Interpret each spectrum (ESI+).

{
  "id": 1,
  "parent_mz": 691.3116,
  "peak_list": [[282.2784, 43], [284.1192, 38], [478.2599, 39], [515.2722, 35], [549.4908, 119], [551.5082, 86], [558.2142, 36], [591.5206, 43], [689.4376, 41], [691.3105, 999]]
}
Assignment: Tentative composition C34H54NaO9P2+. Another ion of the same compound would help confirm this. RT = 496 s

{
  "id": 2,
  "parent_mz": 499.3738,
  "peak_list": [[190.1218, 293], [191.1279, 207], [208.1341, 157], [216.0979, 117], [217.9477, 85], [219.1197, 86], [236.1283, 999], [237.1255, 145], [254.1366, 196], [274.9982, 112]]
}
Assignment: Likely formula C27H47NO6 ([M+NH4]+, ion C27H51N2O6+). Another ion of the same compound would help confirm this. RT = 504 s.
Peaks:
  190.1218: C12H16NO+
  191.1279: C9H19O4+
  236.1283: C13H18NO3+

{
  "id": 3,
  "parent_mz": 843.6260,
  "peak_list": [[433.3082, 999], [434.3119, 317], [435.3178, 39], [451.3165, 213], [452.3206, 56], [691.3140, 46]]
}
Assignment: Tentative composition C46H88N2O9P+. A better scan would help confirm this. RT = 510 s

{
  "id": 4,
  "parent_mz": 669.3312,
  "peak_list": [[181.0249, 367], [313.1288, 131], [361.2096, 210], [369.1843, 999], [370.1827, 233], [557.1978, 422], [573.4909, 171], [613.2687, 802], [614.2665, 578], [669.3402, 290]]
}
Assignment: Tentative composition C34H55O9P2+. Another ion of the same compound would help confirm this. RT = 511 s

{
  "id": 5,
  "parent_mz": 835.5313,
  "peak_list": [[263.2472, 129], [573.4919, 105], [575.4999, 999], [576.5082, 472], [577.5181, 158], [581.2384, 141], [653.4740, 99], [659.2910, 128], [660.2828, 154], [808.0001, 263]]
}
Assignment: Tentative composition C43H80O13P+. RT = 498 s

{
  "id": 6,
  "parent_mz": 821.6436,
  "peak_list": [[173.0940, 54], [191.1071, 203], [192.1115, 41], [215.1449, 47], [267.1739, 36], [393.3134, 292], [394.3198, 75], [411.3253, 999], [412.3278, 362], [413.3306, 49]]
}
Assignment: Likely formula C28H42O2 ([2M+H]+, ion C56H85O4+). Another ion of the same compound would help confirm this. RT = 510 s.
Peaks:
  191.1071: C12H15O2+
  393.3134: C28H41O+
  411.3253: C28H43O2+

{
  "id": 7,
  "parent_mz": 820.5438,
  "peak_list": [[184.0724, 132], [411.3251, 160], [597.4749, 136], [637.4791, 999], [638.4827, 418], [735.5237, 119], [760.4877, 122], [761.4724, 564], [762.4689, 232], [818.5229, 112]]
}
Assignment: Likely formula C44H80NO9P ([M+Na]+, ion C44H80NNaO9P+). RT = 523 s.
Peaks:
  411.3251: C28H43O2+
  760.4877: C41H72NNaO8P+ loss of C3H8O
  761.4724: C41H71NaO9P+ loss of C3H9N
  762.4689: C40H70NNaO9P+ loss of C4H10

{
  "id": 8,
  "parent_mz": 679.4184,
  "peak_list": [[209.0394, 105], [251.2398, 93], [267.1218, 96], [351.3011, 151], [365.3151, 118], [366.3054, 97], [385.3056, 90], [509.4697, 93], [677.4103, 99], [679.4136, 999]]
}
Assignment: Tentative composition C39H60NaO8+. Another ion of the same compound would help confirm this. RT = 494 s

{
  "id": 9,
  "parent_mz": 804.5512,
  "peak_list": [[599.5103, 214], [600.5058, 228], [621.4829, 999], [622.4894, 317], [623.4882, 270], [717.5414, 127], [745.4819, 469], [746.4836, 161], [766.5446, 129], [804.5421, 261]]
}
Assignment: Likely formula C44H80NO8P ([M+Na]+, ion C44H80NNaO8P+). RT = 495 s.
Peaks:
  600.5058: C33H72NNaO4P+
  804.5421: precursor

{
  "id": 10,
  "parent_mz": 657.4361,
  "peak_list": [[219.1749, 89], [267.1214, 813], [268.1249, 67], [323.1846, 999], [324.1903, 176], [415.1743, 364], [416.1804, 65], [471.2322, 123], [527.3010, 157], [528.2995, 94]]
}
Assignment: [M+H]+ of C39H60O8; best candidate, uncertain: CC(C)(C)c1cc(CCC(=O)OCC(CO)(CO)COC(=O)CCc2cc(C(C)(C)C)c(O)c(C(C)(C)C)c2)cc(C(C)(C)C)c1O. RT = 492 s.
Structure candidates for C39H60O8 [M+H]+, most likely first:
  CC(C)(C)c1cc(CCC(=O)OCC(CO)(CO)COC(=O)CCc2cc(C(C)(C)C)c(O)c(C(C)(C)C)c2)cc(C(C)(C)C)c1O 0.62
  CC(C)(C)c1cc(CCC(=O)OCC(C)(COC(=O)CCc2cc(C(C)(C)C)c(O)c(C(C)(C)C)c2)C(O)O)cc(C(C)(C)C)c1O 0.07
  none of these 0.31
Peaks:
  219.1749: C15H23O+
  267.1214: C14H19O5+
  323.1846: C18H27O5+
  415.1743: C23H27O7+
  527.3010: C31H43O7+

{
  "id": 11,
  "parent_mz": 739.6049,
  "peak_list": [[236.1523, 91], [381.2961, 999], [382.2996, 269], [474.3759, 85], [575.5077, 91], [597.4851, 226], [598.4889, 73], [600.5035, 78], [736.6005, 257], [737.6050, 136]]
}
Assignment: Tentative composition C42H84NaO8+. The call may need more than this one scan. RT = 520 s.
Peaks:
  381.2961: C21H42NaO4+

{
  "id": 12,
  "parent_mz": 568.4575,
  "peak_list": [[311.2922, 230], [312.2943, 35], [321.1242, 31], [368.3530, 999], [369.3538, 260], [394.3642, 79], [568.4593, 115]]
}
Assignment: Tentative composition C33H62NO6+. A better scan would help confirm this. RT = 488 s.
Peaks:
  368.3530: C23H46NO2+
  568.4593: precursor

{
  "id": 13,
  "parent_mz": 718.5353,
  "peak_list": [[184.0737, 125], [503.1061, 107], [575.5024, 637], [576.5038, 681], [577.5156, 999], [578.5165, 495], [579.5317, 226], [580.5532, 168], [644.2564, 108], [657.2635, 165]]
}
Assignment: Tentative composition C39H77NO8P+. RT = 489 s.
Peaks:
  184.0737: C5H15NO4P+
  575.5024: C37H67O4+
  579.5317: C37H71O4+

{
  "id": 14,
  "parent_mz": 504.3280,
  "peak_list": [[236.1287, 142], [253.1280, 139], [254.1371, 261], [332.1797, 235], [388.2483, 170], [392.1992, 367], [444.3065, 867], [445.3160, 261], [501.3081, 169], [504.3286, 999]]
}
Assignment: Likely formula C27H47NO6 ([M+Na]+, ion C27H47NNaO6+). A better scan would help confirm this. RT = 502 s.
Peaks:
  236.1287: C13H18NO3+
  254.1371: C11H21NNaO4+
  444.3065: C25H43NNaO4+ loss of C2H4O2
  445.3160: C25H44NNaO4+•
  504.3286: precursor

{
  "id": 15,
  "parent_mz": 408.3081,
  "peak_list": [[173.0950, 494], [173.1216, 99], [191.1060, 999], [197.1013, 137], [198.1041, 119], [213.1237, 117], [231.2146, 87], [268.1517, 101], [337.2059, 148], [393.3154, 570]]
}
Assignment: Tentative composition C22H43NNaO4+. A better scan would help confirm this. RT = 508 s.
Peaks:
  173.0950: C12H13O+
  191.1060: C12H15O2+
  268.1517: C12H23NNaO4+

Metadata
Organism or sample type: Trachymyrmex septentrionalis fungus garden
MS platform: maXis
Sample: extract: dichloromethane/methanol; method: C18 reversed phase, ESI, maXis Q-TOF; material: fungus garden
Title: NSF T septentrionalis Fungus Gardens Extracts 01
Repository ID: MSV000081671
